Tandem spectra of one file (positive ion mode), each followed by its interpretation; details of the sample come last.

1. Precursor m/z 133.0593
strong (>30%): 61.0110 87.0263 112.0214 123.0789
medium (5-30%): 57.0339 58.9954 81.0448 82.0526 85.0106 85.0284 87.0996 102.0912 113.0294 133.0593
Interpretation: Small ions: 85.0284 C4H5O2+, 81.0448 C4H5N2+, 57.0339 C3H5O+. Eluted at 0.3 min.

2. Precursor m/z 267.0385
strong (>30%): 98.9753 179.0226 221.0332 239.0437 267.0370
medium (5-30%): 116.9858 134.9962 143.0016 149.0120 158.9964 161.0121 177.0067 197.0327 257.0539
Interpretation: Likely metal adduct ion. Eluted at 0.3 min.

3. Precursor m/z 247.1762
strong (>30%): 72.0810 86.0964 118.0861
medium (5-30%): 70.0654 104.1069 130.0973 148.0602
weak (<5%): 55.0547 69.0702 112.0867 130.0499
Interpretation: Ion formula probably C10H23N4O3+. This ion alone may not settle the call. Eluted at 0.4 min.
Fragment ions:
  130.0973 = C5H12N3O+
  130.0499 = C5H8NO3+
  118.0861 = C5H12NO2+
  104.1069 = C5H14NO+
  86.0964 = C5H12N+
  72.0810 = C4H10N+
  70.0654 = C4H8N+
  69.0702 = C5H9+

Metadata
Source given for the study: environmental samples
Mass spectrometer: Q Exactive
Preparation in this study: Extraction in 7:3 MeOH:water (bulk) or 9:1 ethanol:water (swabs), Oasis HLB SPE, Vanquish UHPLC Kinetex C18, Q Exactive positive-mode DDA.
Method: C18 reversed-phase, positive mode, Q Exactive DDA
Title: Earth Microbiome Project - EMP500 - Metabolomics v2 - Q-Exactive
